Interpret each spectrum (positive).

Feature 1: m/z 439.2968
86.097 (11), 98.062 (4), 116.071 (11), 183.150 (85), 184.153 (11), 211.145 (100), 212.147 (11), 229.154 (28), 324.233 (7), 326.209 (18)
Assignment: Ion C22H39N4O5+, likely [M+H]+ of C22H38N4O5; structure open. This scan alone may not settle the call. Elutes at 159 s.
Peak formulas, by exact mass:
- m/z 86.097 C5H12N+
- m/z 116.071 C5H10NO2+
- m/z 183.150 C10H19N2O+
- m/z 211.145 C11H19N2O2+
- m/z 229.154 C11H21N2O3+

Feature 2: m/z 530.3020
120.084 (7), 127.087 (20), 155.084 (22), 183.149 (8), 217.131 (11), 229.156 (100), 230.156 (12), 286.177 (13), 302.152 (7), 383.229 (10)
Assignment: Tentatively CCC(C)C(NC(=O)C1CCCN1C(=O)CNC(=O)C1CCCN1C(=O)C(N)Cc1ccccc1)C(=O)O or a related isomer (C27H39N5O6, [M+H]+). Likely class: Polypeptides. Elutes at 159 s.
Peak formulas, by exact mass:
- m/z 127.087 C6H11N2O+
- m/z 155.084 C12H11+
- m/z 183.149 C10H19N2O+
- m/z 229.156 C11H21N2O3+
- m/z 230.156 C15H20NO+
- m/z 302.152 C16H20N3O3+
Ranked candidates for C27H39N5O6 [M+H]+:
- CCC(C)C(NC(=O)C1CCCN1C(=O)CNC(=O)C1CCCN1C(=O)C(N)Cc1ccccc1)C(=O)O: 36%
- CC(C)CC(NC(=O)C1CCCN1C(=O)CNC(=O)C1CCCN1C(=O)C(N)Cc1ccccc1)C(=O)O (in silico): 8%
- CCC(C)C(NC(=O)C1CCCN1C(=O)C(Cc1ccccc1)NC(=O)C1CCCN1C(=O)CN)C(=O)O: 4%
- not listed: 52%

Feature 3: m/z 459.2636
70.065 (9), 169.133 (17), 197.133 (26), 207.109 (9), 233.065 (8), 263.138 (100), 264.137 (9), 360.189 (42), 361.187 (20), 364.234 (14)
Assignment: Tentative composition C24H35N4O5+. This scan alone may not settle the call. Elutes at 159 s.
Peak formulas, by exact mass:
- m/z 70.065 C4H8N+
- m/z 169.133 C9H17N2O+
- m/z 197.133 C15H17+
- m/z 207.109 C6H15N4O4+
- m/z 233.065 C10H9N4O3+
- m/z 360.189 C19H26N3O4+ (loss of C5H9NO)
Ranked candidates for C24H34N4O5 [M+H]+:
- CC(C)C(N)C(=O)N1CCCC1C(=O)N1CCCC1C(=O)NC(Cc1ccccc1)C(=O)O (in silico): 9%
- CC(C)C(NC(=O)C1CCCN1)C(=O)N1CCCC1C(=O)NC(Cc1ccccc1)C(=O)O (in silico): 4%
- CC(C)C(N)C(=O)N1CCCC1C(=O)NC(Cc1ccccc1)C(=O)N1CCCC1C(=O)O (in silico): 3%
- not listed: 84%

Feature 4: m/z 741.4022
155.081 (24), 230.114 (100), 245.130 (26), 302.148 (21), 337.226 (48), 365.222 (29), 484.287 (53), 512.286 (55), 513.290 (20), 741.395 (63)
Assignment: Tentatively CCC(C)C(NC(=O)C1CCCN1C(=O)CNC(=O)C1CCCN1C(=O)C(N)Cc1ccccc1)C(=O)N1CCCC1C(=O)NC(CC(N)=O)C(=O)O or a related isomer (C36H52N8O9, [M+H]+). Elutes at 159 s.
Peak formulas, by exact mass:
- m/z 155.081 C7H11N2O2+
- m/z 741.395 C36H53N8O9+ (precursor)
Ranked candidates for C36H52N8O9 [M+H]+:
- CCC(C)C(NC(=O)C1CCCN1C(=O)CNC(=O)C1CCCN1C(=O)C(N)Cc1ccccc1)C(=O)N1CCCC1C(=O)NC(CC(N)=O)C(=O)O: 63%
- CC(C)CC(NC(=O)C1CCCN1C(=O)CNC(=O)C1CCCN1C(=O)C(N)Cc1ccccc1)C(=O)N1CCCC1C(=O)NC(CC(N)=O)C(=O)O (in silico): 3%
- not listed: 34%

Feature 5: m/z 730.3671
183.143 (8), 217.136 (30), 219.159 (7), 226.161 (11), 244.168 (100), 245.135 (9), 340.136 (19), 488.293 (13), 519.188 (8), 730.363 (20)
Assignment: Ion C35H52N7O8S+, likely [M+H]+ of C35H51N7O8S; structure open. Likely class: Polypeptides. This scan alone may not settle the call. Elutes at 160 s.
Peak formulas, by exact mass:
- m/z 519.188 C24H31N4O7S+
- m/z 730.363 C35H52N7O8S+ (precursor)
Ranked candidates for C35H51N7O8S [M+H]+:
- CSCCC(NC(=O)C1CCC(=O)N1)C(=O)N1CCCC1C(=O)NC(Cc1ccccc1)C(=O)N1CCCC1C(=O)NC(CCCCN)C(=O)O (in silico): 20%
- not listed: 80%

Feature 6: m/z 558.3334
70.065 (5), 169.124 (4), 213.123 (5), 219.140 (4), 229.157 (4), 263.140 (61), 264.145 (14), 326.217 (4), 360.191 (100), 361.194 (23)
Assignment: Likely CC(C)C(N)C(=O)NC(C(=O)N1CCCC1C(=O)N1CCCC1C(=O)NC(Cc1ccccc1)C(=O)O)C(C)C or a close isomer (C29H43N5O6, [M+H]+). Likely class: Polypeptides. Elutes at 161 s.
Peak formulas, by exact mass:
- m/z 70.065 C4H8N+
- m/z 213.123 C10H17N2O3+
- m/z 219.140 C14H19O2+
- m/z 326.217 C15H28N5O3+
Ranked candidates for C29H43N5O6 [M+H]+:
- CC(C)C(N)C(=O)NC(C(=O)N1CCCC1C(=O)N1CCCC1C(=O)NC(Cc1ccccc1)C(=O)O)C(C)C: 75%
- not listed: 25%

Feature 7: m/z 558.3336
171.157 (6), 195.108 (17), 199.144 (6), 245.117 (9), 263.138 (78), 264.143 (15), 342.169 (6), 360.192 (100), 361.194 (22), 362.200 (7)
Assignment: Tentatively CC(C)C(N)C(=O)NC(C(=O)N1CCCC1C(=O)N1CCCC1C(=O)NC(Cc1ccccc1)C(=O)O)C(C)C or a related isomer (C29H43N5O6, [M+H]+). Likely class: Polypeptides. Elutes at 163 s.
Peak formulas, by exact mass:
- m/z 195.108 C5H15N4O4+
- m/z 199.144 C10H19N2O2+
- m/z 245.117 C15H17O3+
- m/z 263.138 C14H19N2O3+
- m/z 360.192 C19H26N3O4+ (loss of C10H18N2O2)
Ranked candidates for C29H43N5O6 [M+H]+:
- CC(C)C(N)C(=O)NC(C(=O)N1CCCC1C(=O)N1CCCC1C(=O)NC(Cc1ccccc1)C(=O)O)C(C)C: 62%
- not listed: 38%

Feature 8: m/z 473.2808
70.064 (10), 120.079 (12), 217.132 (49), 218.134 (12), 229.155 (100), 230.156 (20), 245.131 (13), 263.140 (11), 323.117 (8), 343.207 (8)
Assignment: Ion C25H37N4O5+, likely [M+H]+ of C25H36N4O5; structure open. Likely class: Polypeptides. This scan alone may not settle the call. Elutes at 163 s.
Peak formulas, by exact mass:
- m/z 70.064 C4H8N+
- m/z 120.079 C8H10N+
- m/z 229.155 C11H21N2O3+
Ranked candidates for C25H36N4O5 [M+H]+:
- CCC(C)C(NC(=O)C1CCCN1C(=O)C(Cc1ccccc1)NC(=O)C1CCCN1)C(=O)O (in silico): 15%
- CC(C)CC(NC(=O)C1CCCN1C(=O)C(Cc1ccccc1)NC(=O)C1CCCN1)C(=O)O (in silico): 3%
- not listed: 82%

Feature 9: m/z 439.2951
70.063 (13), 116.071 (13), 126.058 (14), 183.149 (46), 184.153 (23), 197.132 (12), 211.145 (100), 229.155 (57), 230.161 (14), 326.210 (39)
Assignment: Ion C22H39N4O5+, likely [M+H]+ of C22H38N4O5; structure open. This scan alone may not settle the call. Elutes at 167 s.
Peak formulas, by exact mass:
- m/z 70.063 C4H8N+
- m/z 116.071 C5H10NO2+
- m/z 183.149 C10H19N2O+
- m/z 197.132 C15H17+
- m/z 211.145 C11H19N2O2+
- m/z 229.155 C11H21N2O3+

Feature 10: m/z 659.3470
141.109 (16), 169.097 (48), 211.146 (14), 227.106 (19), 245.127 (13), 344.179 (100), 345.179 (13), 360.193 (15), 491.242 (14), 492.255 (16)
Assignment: Ion C32H47N6O9+, likely [M+H]+ of C32H46N6O9; structure open. This scan alone may not settle the call. Elutes at 168 s.
Peak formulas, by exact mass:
- m/z 169.097 C8H13N2O2+
Ranked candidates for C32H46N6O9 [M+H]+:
- CC(N)C(=O)N1CCCC1C(=O)NC(Cc1ccccc1)C(=O)N1CCCC1C(=O)NC(CCC(=O)O)C(=O)NC(C(=O)O)C(C)C (in silico): 18%
- not listed: 82%

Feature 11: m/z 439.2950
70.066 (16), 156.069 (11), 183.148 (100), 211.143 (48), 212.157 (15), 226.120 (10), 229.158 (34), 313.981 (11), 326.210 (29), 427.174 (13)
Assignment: Ion C22H39N4O5+, likely [M+H]+ of C22H38N4O5; structure open. Likely class: Polypeptides. This scan alone may not settle the call. Elutes at 170 s.
Peak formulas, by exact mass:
- m/z 70.066 C4H8N+
- m/z 183.148 C10H19N2O+
- m/z 229.158 C16H21O+
Ranked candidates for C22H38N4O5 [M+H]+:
- CCC(C)C(N)C(=O)N1CCCC1C(=O)NC(CC(C)C)C(=O)N1CCCC1C(=O)O (in silico): 6%
- CC(C)CC(N)C(=O)N1CCCC1C(=O)NC(CC(C)C)C(=O)N1CCCC1C(=O)O (in silico): 5%
- CCC(C)C(NC(=O)C1CCCN1C(=O)C(N)CC(C)C)C(=O)N1CCCC1C(=O)O (in silico): 3%
- not listed: 86%

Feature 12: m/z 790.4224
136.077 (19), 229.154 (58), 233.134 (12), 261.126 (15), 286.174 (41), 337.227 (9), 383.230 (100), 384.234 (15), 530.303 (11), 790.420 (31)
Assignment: Tentatively CCC(C)C(NC(=O)C1CCCN1C(=O)CNC(=O)C1CCCN1C(=O)C(Cc1ccccc1)NC(=O)C1CCCN1C(=O)C(N)Cc1ccc(O)cc1)C(=O)O or a related isomer (C41H55N7O9, [M+H]+). Elutes at 174 s.
Peak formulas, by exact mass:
- m/z 136.077 C8H10NO+
- m/z 229.154 C11H21N2O3+
- m/z 790.420 C41H56N7O9+ (precursor)
Ranked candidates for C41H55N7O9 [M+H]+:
- CCC(C)C(NC(=O)C1CCCN1C(=O)CNC(=O)C1CCCN1C(=O)C(Cc1ccccc1)NC(=O)C1CCCN1C(=O)C(N)Cc1ccc(O)cc1)C(=O)O: 66%
- not listed: 34%

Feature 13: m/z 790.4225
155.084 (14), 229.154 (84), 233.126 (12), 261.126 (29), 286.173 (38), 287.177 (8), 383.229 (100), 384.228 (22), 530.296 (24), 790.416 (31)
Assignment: Tentatively CCC(C)C(NC(=O)C1CCCN1C(=O)CNC(=O)C1CCCN1C(=O)C(Cc1ccccc1)NC(=O)C1CCCN1C(=O)C(N)Cc1ccc(O)cc1)C(=O)O or a related isomer (C41H55N7O9, [M+H]+). Elutes at 176 s.
Peak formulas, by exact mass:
- m/z 155.084 C12H11+
- m/z 229.154 C11H21N2O3+
- m/z 790.416 C41H56N7O9+ (precursor)
Ranked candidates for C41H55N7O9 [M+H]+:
- CCC(C)C(NC(=O)C1CCCN1C(=O)CNC(=O)C1CCCN1C(=O)C(Cc1ccccc1)NC(=O)C1CCCN1C(=O)C(N)Cc1ccc(O)cc1)C(=O)O: 67%
- not listed: 33%

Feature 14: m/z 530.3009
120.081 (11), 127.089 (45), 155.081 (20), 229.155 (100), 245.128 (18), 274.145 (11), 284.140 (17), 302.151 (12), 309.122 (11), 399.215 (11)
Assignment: Tentatively CCC(C)C(NC(=O)C1CCCN1C(=O)CNC(=O)C1CCCN1C(=O)C(N)Cc1ccccc1)C(=O)O or a related isomer (C27H39N5O6, [M+H]+). Likely class: Polypeptides. This scan alone may not settle the call. Elutes at 178 s.
Peak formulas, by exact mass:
- m/z 120.081 C8H10N+
- m/z 155.081 C7H11N2O2+
- m/z 229.155 C11H21N2O3+
- m/z 245.128 C14H17N2O2+
- m/z 274.145 C16H20NO3+
- m/z 302.151 C16H20N3O3+
Ranked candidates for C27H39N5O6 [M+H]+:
- CCC(C)C(NC(=O)C1CCCN1C(=O)CNC(=O)C1CCCN1C(=O)C(N)Cc1ccccc1)C(=O)O: 29%
- CC(C)CC(NC(=O)C1CCCN1C(=O)CNC(=O)C1CCCN1C(=O)C(N)Cc1ccccc1)C(=O)O (in silico): 7%
- CCC(C)C(NC(=O)C1CCCN1C(=O)C(Cc1ccccc1)NC(=O)C1CCCN1C(=O)CN)C(=O)O: 3%
- not listed: 61%

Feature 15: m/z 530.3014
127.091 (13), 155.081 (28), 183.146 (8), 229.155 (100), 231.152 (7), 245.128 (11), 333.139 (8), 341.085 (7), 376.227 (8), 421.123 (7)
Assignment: Tentatively CCC(C)C(NC(=O)C1CCCN1C(=O)CNC(=O)C1CCCN1C(=O)C(N)Cc1ccccc1)C(=O)O or a related isomer (C27H39N5O6, [M+H]+). Likely class: Polypeptides. This scan alone may not settle the call. Elutes at 180 s.
Peak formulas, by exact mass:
- m/z 155.081 C7H11N2O2+
- m/z 229.155 C11H21N2O3+
- m/z 231.152 C14H19N2O+
- m/z 245.128 C14H17N2O2+
Ranked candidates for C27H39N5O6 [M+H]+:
- CCC(C)C(NC(=O)C1CCCN1C(=O)CNC(=O)C1CCCN1C(=O)C(N)Cc1ccccc1)C(=O)O: 33%
- CC(C)CC(NC(=O)C1CCCN1C(=O)CNC(=O)C1CCCN1C(=O)C(N)Cc1ccccc1)C(=O)O (in silico): 7%
- CCC(C)C(NC(=O)C1CCCN1C(=O)C(Cc1ccccc1)NC(=O)C1CCCN1C(=O)CN)C(=O)O: 3%
- not listed: 57%

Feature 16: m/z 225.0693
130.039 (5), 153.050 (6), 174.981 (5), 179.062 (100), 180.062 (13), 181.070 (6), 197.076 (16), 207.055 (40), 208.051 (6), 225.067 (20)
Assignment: Reads as calcium adduct ion (CaC9H15NO3+). This scan alone may not settle the call. Elutes at 180 s.

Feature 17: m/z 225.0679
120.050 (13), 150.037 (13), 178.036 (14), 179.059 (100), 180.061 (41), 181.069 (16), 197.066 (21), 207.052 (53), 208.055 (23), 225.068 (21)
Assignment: [M+H]+ of C13H8N2O2: phenazine-1-carboxylic acid, O=C(O)c1cccc2nc3ccccc3nc12. Some main peaks are unassigned, so the spectrum may be mixed. Elutes at 192 s.

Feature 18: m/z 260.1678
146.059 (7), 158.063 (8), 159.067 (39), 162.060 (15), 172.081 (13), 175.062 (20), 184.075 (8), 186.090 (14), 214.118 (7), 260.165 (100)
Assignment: Reads as calcium adduct ion (CaC15H26N+). Elutes at 203 s.

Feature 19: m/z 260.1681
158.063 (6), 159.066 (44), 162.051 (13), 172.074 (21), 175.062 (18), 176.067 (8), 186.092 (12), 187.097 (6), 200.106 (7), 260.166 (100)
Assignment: Reads as calcium adduct ion (CaC15H26N+). Elutes at 205 s.

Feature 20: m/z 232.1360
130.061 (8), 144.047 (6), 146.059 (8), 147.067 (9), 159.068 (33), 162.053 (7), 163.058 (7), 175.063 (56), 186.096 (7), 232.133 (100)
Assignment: Ion C14H18NO2+, likely [M+H]+ of C14H17NO2; structure open. Likely class: Quinolines and derivatives. Elutes at 207 s.
Peak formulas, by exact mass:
- m/z 146.059 C9H8NO+ (loss of C5H10O)
- m/z 162.053 C9H8NO2+ (loss of C5H10)
- m/z 232.133 C14H18NO2+ (precursor)
Ranked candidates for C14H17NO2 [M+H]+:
- 3-hydroxy-2-pentyl-1H-quinolin-4-one, CCCCCc1nc2ccccc2c(O)c1O (in silico): 14%
- not listed: 86%

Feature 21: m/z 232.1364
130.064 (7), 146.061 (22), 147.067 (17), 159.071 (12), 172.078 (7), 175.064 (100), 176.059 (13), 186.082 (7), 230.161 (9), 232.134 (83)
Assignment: Tentative composition C14H18NO2+. This scan alone may not settle the call. Elutes at 209 s.
Peak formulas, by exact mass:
- m/z 130.064 C9H8N+ (loss of C5H10O2)
- m/z 146.061 C9H8NO+ (loss of C5H10O)
- m/z 232.134 C14H18NO2+ (precursor)

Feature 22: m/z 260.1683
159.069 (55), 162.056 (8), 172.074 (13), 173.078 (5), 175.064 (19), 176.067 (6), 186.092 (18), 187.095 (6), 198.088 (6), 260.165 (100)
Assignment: Reads as calcium adduct ion (CaC15H26N+). Elutes at 213 s.

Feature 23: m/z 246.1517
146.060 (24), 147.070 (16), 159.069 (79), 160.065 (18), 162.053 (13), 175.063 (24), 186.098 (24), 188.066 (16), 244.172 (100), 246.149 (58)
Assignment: Reads as calcium adduct ion (CaC14H24N+). Elutes at 217 s.

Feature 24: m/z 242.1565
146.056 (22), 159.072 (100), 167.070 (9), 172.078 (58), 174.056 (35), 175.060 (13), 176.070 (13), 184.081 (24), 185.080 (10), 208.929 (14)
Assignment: Tentative composition C16H20NO+. This scan alone may not settle the call. Some main peaks are unassigned, so the spectrum may be mixed. Elutes at 217 s.

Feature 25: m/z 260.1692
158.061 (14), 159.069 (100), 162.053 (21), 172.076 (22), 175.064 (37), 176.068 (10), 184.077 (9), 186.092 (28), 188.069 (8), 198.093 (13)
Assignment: Reads as calcium adduct ion (CaC15H26N+). Elutes at 221 s.

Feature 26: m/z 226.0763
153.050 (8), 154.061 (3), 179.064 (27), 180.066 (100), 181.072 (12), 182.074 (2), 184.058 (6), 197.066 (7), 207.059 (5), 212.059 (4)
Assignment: Reads as calcium adduct ion (CaC6H18O6+). This scan alone may not settle the call. Elutes at 221 s.

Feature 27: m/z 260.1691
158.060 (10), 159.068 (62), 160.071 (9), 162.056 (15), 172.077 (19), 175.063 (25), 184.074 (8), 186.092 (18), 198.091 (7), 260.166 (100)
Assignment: Reads as calcium adduct ion (CaC15H26N+). Elutes at 223 s.

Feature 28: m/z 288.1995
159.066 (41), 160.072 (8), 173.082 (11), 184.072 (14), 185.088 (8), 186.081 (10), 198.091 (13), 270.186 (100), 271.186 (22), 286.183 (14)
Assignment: Tentative composition C18H26NO2+. This scan alone may not settle the call. Elutes at 223 s.
Peak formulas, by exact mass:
- m/z 270.186 C18H24NO+ (loss of H2O)

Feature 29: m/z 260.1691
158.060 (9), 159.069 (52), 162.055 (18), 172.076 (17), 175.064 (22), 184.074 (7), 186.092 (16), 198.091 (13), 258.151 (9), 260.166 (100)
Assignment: Reads as calcium adduct ion (CaC15H26N+). Elutes at 225 s.

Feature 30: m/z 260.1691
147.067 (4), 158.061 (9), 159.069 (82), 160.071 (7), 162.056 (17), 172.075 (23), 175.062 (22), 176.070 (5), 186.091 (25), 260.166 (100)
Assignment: Reads as calcium adduct ion (CaC15H26N+). Elutes at 231 s.

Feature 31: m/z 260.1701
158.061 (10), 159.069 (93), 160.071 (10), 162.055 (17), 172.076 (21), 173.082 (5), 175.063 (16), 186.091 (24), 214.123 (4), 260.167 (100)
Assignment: Reads as calcium adduct ion (CaC15H26N+). Elutes at 233 s.

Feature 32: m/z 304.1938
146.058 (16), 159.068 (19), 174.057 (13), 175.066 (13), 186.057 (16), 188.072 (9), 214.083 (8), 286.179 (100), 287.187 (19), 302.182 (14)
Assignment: Tentative composition C18H26NO3+. Elutes at 238 s.
Peak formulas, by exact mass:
- m/z 188.072 C11H10NO2+ (loss of C7H16O)
- m/z 286.179 C18H24NO2+ (loss of H2O)

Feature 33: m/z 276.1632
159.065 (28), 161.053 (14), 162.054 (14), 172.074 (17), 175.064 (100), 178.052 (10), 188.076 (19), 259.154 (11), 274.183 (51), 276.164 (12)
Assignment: Ion C16H22NO3+, likely [M+H]+ of C16H21NO3; structure open. This scan alone may not settle the call. Elutes at 238 s.
Peak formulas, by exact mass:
- m/z 162.054 C9H8NO2+ (loss of C7H14O)
- m/z 172.074 C11H10NO+ (loss of C5H12O2)
- m/z 178.052 C9H8NO3+ (loss of C7H14)
Ranked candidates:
- 2-heptyl-1,3-dihydroxyquinolin-4-one, CCCCCCCc1c(O)c(=O)c2ccccc2n1O as [M+H]+: 10%
- 1-hydroxy-2-(7-hydroxyheptyl)quinolin-1-ium-4-ol, OCCCCCCCc1cc(O)c2ccccc2[n+]1O as [M+H]+: 8%
- 3-hydroxy-2-(7-hydroxyheptyl)-1H-quinolin-4-one, OCCCCCCCc1nc2ccccc2c(O)c1O as [M+H]+ (in silico): 8%
- not listed: 74%

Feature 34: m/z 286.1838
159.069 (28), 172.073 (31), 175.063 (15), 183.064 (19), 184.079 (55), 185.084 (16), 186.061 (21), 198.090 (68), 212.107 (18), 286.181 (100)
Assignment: [M+H]+ of C18H23NO2; best candidate, uncertain: 1-hydroxy-2-(non-1-en-1-yl)quinolin-4-one, CCCCCCCC=Cc1cc(=O)c2ccccc2n1O. Elutes at 240 s.

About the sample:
Source: Pseudomonas aeruginosa
Mass spectrometer: microTOF LC
Genotype: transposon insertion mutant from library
Strain: PA14
Extract: ethyl acetate/methanol
Title: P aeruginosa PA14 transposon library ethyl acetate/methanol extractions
Keywords: proteomics
